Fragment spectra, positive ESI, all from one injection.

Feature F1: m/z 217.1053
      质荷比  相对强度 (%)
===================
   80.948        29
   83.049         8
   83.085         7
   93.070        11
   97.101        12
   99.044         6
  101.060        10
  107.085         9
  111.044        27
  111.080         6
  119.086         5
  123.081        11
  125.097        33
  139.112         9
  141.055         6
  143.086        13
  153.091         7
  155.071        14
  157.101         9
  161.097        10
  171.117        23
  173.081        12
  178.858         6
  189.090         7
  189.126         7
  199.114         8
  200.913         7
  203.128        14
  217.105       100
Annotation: By mass alone: 173.081 C8H13O4+, 171.117 C13H15+, 157.101 C12H13+, 143.086 C11H11+, 141.055 C7H9O3+, 123.081 C8H11O+, 119.086 C9H11+, 111.080 C7H11O+, 107.085 C8H11+, 99.044 C5H7O2+, 93.070 C7H9+, 83.085 C6H11+. Elutes at 13.7 min.

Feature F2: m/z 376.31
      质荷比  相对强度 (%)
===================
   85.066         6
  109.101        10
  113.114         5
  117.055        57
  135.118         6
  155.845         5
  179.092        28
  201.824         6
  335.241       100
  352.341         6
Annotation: By mass alone: 135.118 C10H15+, 117.055 C5H9O3+, 109.101 C8H13+. Elutes at 11.0 min.

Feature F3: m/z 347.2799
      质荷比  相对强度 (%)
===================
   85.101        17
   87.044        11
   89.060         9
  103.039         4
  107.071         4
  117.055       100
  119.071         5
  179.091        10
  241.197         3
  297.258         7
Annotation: By mass alone: 119.071 C5H11O3+, 117.055 C5H9O3+, 89.060 C4H9O2+, 87.044 C4H7O2+, 85.101 C6H13+. Elutes at 11.0 min.

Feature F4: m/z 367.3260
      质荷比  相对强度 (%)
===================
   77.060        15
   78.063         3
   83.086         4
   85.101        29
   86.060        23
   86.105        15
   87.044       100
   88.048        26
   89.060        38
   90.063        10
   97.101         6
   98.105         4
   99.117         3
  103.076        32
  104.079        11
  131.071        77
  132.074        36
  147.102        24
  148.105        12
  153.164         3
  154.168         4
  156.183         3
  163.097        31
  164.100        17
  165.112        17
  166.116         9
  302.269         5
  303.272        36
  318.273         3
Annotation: Tentative composition C19H44NO5+. What was isolated is the M+1 isotope of that ion. Elutes at 11.1 min.

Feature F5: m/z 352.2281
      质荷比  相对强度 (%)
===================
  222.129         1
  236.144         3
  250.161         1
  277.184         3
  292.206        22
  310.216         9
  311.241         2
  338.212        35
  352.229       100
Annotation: No annotation. Elutes at 11.3 min.

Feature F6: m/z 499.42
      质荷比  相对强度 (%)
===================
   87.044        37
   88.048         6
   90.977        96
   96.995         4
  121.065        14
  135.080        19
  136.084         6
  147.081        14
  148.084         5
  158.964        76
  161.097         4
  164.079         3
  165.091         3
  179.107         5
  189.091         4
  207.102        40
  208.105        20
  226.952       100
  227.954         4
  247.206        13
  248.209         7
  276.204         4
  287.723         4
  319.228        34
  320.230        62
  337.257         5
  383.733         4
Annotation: By mass alone: 135.080 C9H11O+, 121.065 C8H9O+, 87.044 C4H7O2+. Elutes at 12.1 min.

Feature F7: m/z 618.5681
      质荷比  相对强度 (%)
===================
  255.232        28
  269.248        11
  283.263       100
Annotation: No annotation. Elutes at 12.7 min.

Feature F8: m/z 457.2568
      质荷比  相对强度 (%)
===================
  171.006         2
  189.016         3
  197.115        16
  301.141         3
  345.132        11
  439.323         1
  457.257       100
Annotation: Not annotated. Elutes at 11.2 min.

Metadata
Source given for the study: environmental samples
MS platform: Q Exactive
Material: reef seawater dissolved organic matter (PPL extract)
Extract: solid-phase extraction (PPL)
Setting: coral reef, Moorea
Dataset: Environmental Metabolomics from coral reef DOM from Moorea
